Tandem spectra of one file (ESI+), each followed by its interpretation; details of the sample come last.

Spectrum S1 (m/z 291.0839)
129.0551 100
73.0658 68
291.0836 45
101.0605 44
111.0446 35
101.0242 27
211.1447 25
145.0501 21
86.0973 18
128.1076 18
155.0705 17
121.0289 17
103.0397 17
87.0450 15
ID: Low-mass fragments fit 129.0551 C6H9O3+, 128.1076 C7H14NO+, 111.0446 C6H7O2+, 103.0397 C4H7O3+, 101.0605 C5H9O2+, 101.0242 C4H5O3+, 87.0450 C4H7O2+, 86.0973 C5H12N+, 73.0658 C4H9O+. Commonly read as 86.0973 (leucine or isoleucine immonium), though other structures fit. Elutes at 3.1 min.

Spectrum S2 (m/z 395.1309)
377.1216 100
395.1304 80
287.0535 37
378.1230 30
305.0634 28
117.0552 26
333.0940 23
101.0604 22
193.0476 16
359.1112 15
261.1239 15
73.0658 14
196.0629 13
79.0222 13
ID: Best ion formula, uncertain: C17H24NaO9+. Elutes at 3.1 min.
Peak formulas, by exact mass: 395.1304 = C17H24NaO9+ (precursor); 377.1216 = C17H22NaO8+ (H2O lost); 333.0940 = C15H18NaO7+ (C2H6O2 lost); 305.0634 = C13H14NaO7+ (C4H10O2 lost); 193.0476 = C8H10NaO4+; 117.0552 = C5H9O3+; 101.0604 = C5H9O2+; 73.0658 = C4H9O+

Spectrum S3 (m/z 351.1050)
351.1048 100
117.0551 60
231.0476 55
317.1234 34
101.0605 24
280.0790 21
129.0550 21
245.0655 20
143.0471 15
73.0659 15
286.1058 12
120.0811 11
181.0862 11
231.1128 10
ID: Low-mass fragments fit 129.0550 C6H9O3+, 120.0811 C8H10N+, 117.0551 C5H9O3+, 101.0605 C5H9O2+. Commonly read as 120.0811 (phenylalanine immonium), though other structures fit. Elutes at 3.1 min.

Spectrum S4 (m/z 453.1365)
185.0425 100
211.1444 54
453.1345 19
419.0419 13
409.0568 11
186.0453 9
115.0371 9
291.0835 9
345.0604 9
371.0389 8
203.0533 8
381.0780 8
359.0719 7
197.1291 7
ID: C19H26NaO11+; most likely C19H26O11 as [M+Na]+. No structure assigned. Elutes at 3.1 min.
Peak formulas, by exact mass: 453.1345 = C19H26NaO11+ (precursor); 291.0835 = C13H16NaO6+; 203.0533 = C6H12NaO6+; 185.0425 = C6H10NaO5+; 115.0371 = C3H8NaO3+

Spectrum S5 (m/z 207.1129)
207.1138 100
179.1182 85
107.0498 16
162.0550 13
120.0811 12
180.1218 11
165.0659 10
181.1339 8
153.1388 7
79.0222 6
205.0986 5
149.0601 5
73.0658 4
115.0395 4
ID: C11H15N2O2+; most likely C11H14N2O2 as [M+H]+. No structure assigned. Elutes at 3.1 min.
Peak formulas, by exact mass: 207.1138 = C11H15N2O2+ (precursor); 179.1182 = C10H15N2O+ (CO lost); 165.0659 = C8H9N2O2+ (C3H6 lost); 162.0550 = C9H8NO2+ (C2H7N lost); 149.0601 = C9H9O2+ (C2H6N2 lost); 120.0811 = C8H10N+ (C3H5NO2 lost); 107.0498 = C7H7O+; 73.0658 = C4H9O+

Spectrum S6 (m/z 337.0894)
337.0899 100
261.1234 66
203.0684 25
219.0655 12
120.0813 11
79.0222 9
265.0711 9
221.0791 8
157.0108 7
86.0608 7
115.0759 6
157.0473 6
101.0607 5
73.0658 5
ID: Low-mass fragments fit 120.0813 C8H10N+, 115.0759 C6H11O2+, 101.0607 C5H9O2+, 86.0608 C4H8NO+, 73.0658 C4H9O+. Commonly read as 120.0813 (phenylalanine immonium), though other structures fit. Elutes at 3.1 min.

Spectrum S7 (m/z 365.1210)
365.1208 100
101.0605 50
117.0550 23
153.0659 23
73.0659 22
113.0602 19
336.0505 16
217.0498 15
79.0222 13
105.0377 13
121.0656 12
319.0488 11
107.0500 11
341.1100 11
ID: C16H22NaO8+; most likely C16H22O8 as [M+Na]+. No structure assigned. Elutes at 3.1 min.
Peak formulas, by exact mass: 365.1208 = C16H22NaO8+ (precursor); 121.0656 = C8H9O+; 117.0550 = C5H9O3+; 113.0602 = C6H9O2+; 107.0500 = C7H7O+; 101.0605 = C5H9O2+; 73.0659 = C4H9O+

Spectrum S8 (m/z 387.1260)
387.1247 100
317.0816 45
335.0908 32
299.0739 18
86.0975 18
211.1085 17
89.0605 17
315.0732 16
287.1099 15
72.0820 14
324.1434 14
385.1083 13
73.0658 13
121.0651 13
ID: Low-mass fragments fit 89.0605 C4H9O2+, 86.0975 C5H12N+, 73.0658 C4H9O+. Commonly read as 89.0605 (polyethylene glycol unit), 86.0975 (leucine or isoleucine immonium), though other structures fit. Elutes at 3.1 min.

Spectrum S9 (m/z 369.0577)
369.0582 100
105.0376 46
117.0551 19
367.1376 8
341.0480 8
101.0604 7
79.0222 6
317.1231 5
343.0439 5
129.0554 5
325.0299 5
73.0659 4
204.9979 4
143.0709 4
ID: Ion formula C17H14NaO8+; adduct and structure open. This ion alone may not settle the call. Elutes at 3.1 min.

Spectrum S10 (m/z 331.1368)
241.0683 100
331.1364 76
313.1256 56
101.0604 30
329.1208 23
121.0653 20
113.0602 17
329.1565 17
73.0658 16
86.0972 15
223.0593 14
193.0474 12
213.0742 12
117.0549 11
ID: Low-mass fragments fit 121.0653 C8H9O+, 117.0549 C5H9O3+, 113.0602 C6H9O2+, 101.0604 C5H9O2+, 86.0972 C5H12N+, 73.0658 C4H9O+. Commonly read as 86.0972 (leucine or isoleucine immonium), though other structures fit. Elutes at 3.1 min.

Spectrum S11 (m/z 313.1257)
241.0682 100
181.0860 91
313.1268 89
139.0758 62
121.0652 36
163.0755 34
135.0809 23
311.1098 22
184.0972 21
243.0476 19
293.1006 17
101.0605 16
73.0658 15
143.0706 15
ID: Best ion formula, uncertain: C13H22NaO7+. This ion alone may not settle the call. Elutes at 3.1 min.
Peak formulas, by exact mass: 313.1268 = C13H22NaO7+ (precursor); 243.0476 = C8H12NaO7+ (C5H10 lost); 241.0682 = C9H14NaO6+ (C4H8O lost); 181.0860 = C10H13O3+; 163.0755 = C10H11O2+; 143.0706 = C7H11O3+; 139.0758 = C8H11O2+; 135.0809 = C9H11O+; 121.0652 = C8H9O+; 101.0605 = C5H9O2+; 73.0658 = C4H9O+

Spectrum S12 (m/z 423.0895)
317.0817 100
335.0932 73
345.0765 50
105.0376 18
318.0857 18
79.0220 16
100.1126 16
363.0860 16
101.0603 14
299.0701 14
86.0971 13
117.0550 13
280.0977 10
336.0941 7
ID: Low-mass fragments fit 117.0550 C5H9O3+, 101.0603 C5H9O2+, 100.1126 C6H14N+, 86.0971 C5H12N+. Elutes at 3.1 min.

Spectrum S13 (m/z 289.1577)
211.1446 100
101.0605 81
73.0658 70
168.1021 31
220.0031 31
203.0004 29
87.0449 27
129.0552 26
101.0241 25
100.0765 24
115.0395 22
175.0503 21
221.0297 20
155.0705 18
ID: Best ion formula, uncertain: C13H25N2O3S+. The call may need more than this one scan. Elutes at 3.1 min.
Possible structures for C13H24N2O3S [M+H]+ (probability): 0.38 2-[(2-heptyl-1,3-thiazolidine-4-carbonyl)amino]acetic acid, CCCCCCCC1NC(C(=O)NCC(=O)O)CS1; 0.62 other
Peak formulas, by exact mass: 211.1446 = C11H19N2O2+ (C2H6OS lost); 168.1021 = C9H14NO2+; 155.0705 = C8H11O3+; 129.0552 = C6H9O3+; 115.0395 = C5H7O3+; 101.0605 = C5H9O2+; 101.0241 = C4H5O3+; 100.0765 = C5H10NO+; 87.0449 = C4H7O2+; 73.0658 = C4H9O+

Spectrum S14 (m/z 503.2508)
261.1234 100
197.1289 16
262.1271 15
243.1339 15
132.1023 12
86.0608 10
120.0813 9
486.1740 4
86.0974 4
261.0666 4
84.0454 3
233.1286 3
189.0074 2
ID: Low-mass fragments fit 132.1023 C6H14NO2+, 120.0813 C8H10N+, 86.0608 C4H8NO+. Elutes at 3.0 min.

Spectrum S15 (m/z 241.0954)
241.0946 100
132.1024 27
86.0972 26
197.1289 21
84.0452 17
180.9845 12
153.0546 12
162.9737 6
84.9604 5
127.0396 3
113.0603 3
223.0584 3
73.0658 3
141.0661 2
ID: Ion formula C12H14N2NaO2+; adduct and structure open. This ion alone may not settle the call. Elutes at 3.2 min.

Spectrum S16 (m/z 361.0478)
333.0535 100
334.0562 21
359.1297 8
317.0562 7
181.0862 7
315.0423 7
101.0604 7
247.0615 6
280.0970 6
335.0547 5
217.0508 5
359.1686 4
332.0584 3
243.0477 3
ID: Losses from the precursor: CO to 333.0535. Low-mass fragments fit 101.0604 C5H9O2+. Formula candidates: C16H13N2O6S+ (54% of fragment height). Elutes at 3.1 min.

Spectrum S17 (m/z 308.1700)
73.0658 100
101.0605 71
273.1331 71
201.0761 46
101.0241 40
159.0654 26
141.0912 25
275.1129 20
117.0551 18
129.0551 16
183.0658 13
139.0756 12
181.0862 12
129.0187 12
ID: Best ion formula, uncertain: C13H26NO7+. Elutes at 3.1 min.
Peak formulas, by exact mass: 273.1331 = C13H21O6+ (H2O + NH3 lost); 181.0862 = C10H13O3+; 159.0654 = C7H11O4+; 141.0912 = C8H13O2+; 139.0756 = C8H11O2+; 129.0551 = C6H9O3+; 129.0187 = C5H5O4+; 117.0551 = C5H9O3+; 101.0605 = C5H9O2+; 101.0241 = C4H5O3+; 73.0658 = C4H9O+

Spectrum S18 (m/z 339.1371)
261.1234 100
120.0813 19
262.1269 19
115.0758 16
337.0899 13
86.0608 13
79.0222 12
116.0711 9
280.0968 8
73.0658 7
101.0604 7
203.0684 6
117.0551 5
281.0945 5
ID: Low-mass fragments fit 120.0813 C8H10N+, 117.0551 C5H9O3+, 116.0711 C5H10NO2+, 115.0758 C6H11O2+, 101.0604 C5H9O2+, 86.0608 C4H8NO+, 73.0658 C4H9O+. Commonly read as 120.0813 (phenylalanine immonium), though other structures fit. Formula candidates: C16H23N2O4S+ (76% of fragment height). Elutes at 3.1 min.

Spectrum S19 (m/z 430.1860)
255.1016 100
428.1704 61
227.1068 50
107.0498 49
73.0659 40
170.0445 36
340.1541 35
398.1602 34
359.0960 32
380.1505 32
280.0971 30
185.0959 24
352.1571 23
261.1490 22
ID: C23H28NO7+; most likely C23H27NO7 as [M+H]+. No structure assigned. Elutes at 3.1 min.
Peak formulas, by exact mass: 398.1602 = C22H24NO6+ (CH4O lost); 380.1505 = C22H22NO5+ (CH6O2 lost); 352.1571 = C21H22NO4+ (C2H6O3 lost); 340.1541 = C20H22NO4+ (C3H6O3 lost); 280.0971 = C17H14NO3+; 261.1490 = C16H21O3+; 255.1016 = C16H15O3+; 227.1068 = C15H15O2+; 185.0959 = C13H13O+; 170.0445 = C7H8NO4+; 107.0498 = C7H7O+; 73.0659 = C4H9O+

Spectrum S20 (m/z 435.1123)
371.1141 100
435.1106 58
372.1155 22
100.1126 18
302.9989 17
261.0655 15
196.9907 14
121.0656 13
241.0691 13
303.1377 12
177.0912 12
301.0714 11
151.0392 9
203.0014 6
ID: Low-mass fragments fit 121.0656 C8H9O+, 100.1126 C6H14N+. Elutes at 3.1 min.

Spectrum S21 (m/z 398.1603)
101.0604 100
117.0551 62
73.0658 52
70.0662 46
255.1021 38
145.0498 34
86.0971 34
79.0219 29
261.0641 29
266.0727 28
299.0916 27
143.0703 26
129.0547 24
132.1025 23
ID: Formula candidates: C22H24NO6+ (77% of fragment height). Top candidate: [M+H]+ of C22H23NO6. If C22H24NO6+: fragment formulas: 299.0916 C17H15O5+, 255.1021 C16H15O3+, 145.0498 C6H9O4+, 143.0703 C7H11O3+, 132.1025 C6H14NO2+, 129.0547 C6H9O3+, 117.0551 C5H9O3+, 101.0604 C5H9O2+, 86.0971 C5H12N+, 73.0658 C4H9O+, 70.0662 C4H8N+. Elutes at 3.1 min.

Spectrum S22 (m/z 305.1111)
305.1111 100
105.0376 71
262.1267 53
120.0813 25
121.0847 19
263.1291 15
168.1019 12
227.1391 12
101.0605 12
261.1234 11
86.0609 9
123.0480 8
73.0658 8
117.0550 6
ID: Losses from the precursor: CO2 to 261.1234. Low-mass fragments fit 120.0813 C8H10N+, 117.0550 C5H9O3+, 101.0605 C5H9O2+, 86.0609 C4H8NO+, 73.0658 C4H9O+. Commonly read as 120.0813 (phenylalanine immonium), though other structures fit. Elutes at 3.1 min.

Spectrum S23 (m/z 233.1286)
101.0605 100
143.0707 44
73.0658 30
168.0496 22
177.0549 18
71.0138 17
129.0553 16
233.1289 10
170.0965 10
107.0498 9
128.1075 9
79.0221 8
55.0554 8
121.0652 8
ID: Low-mass fragments fit 170.0965 C12H12N+, 121.0652 C8H9O+, 107.0498 C7H7O+, 101.0605 C5H9O2+, 73.0658 C4H9O+. Elutes at 3.1 min.

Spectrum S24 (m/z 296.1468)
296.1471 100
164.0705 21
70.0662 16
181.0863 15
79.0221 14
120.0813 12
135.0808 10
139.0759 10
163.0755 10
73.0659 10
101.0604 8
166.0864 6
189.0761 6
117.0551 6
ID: Low-mass fragments fit 120.0813 C8H10N+, 117.0551 C5H9O3+, 101.0604 C5H9O2+. Commonly read as 120.0813 (phenylalanine immonium), though other structures fit. Elutes at 3.2 min.

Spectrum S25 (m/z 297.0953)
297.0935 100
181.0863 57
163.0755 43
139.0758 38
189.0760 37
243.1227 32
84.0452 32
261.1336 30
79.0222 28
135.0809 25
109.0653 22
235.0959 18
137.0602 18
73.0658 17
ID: Low-mass fragments fit 135.0809 C9H11O+, 109.0653 C7H9O+, 84.0452 C4H6NO+, 73.0658 C4H9O+. Commonly read as 84.0452 (glutamate or glutamine fragment), though other structures fit. Elutes at 3.0 min.

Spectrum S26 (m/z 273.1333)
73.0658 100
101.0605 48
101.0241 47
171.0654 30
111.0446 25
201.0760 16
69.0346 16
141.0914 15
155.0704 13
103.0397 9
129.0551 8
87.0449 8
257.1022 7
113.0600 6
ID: Losses from the precursor: C5H8O4 to 141.0914. Formula candidates: C13H21O6+ (84% of fragment height). Top candidate: [M+H]+ of C13H20O6. If C13H21O6+: peaks explained: 257.1022 C12H17O6+, 201.0760 C9H13O5+, 171.0654 C8H11O4+, 155.0704 C8H11O3+, 141.0914 C8H13O2+, 129.0551 C6H9O3+, 113.0600 C6H9O2+, 111.0446 C6H7O2+, 103.0397 C4H7O3+, 101.0605 C5H9O2+, 101.0241 C4H5O3+, 87.0449 C4H7O2+, 73.0658 C4H9O+, 69.0346 C4H5O+. Elutes at 3.1 min.

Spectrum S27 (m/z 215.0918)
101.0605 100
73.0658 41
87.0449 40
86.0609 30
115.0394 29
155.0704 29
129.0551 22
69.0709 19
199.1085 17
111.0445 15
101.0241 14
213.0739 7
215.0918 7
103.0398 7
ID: Best ion formula, uncertain: C10H15O5+. A better scan would help confirm this. Elutes at 3.2 min.
Peak formulas, by exact mass: 215.0918 = C10H15O5+ (precursor); 155.0704 = C8H11O3+ (C2H4O2 lost); 129.0551 = C6H9O3+ (C4H6O2 lost); 115.0394 = C5H7O3+; 111.0445 = C6H7O2+; 103.0398 = C4H7O3+; 101.0605 = C5H9O2+; 101.0241 = C4H5O3+; 87.0449 = C4H7O2+; 73.0658 = C4H9O+; 69.0709 = C5H9+

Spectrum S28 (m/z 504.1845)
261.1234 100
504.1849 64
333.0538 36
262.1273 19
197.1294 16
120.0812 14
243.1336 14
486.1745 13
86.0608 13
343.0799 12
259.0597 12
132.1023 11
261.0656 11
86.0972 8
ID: Losses from the precursor: H2O to 486.1745. Low-mass fragments fit 132.1023 C6H14NO2+, 120.0812 C8H10N+, 86.0972 C5H12N+, 86.0608 C4H8NO+. Elutes at 3.1 min.

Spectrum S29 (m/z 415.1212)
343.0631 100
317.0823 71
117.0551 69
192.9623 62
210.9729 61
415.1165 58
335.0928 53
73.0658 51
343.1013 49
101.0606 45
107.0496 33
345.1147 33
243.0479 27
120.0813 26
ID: Low-mass fragments fit 120.0813 C8H10N+, 117.0551 C5H9O3+, 107.0496 C7H7O+, 101.0606 C5H9O2+. Commonly read as 120.0813 (phenylalanine immonium), though other structures fit. Elutes at 3.1 min.

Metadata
Species: Fusarium fujikuroi
Instrument: Q Exactive
Study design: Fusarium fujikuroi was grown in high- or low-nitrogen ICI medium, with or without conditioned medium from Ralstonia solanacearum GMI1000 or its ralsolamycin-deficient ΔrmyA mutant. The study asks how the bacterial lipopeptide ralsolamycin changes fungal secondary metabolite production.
This injection: material: culture extract; treatment: unconditioned medium control; medium: low-nitrogen ICI medium (6 mM NH4NO3)
Project: Fusarium
Keywords: Co-Culture 10% ICI 100% ICI
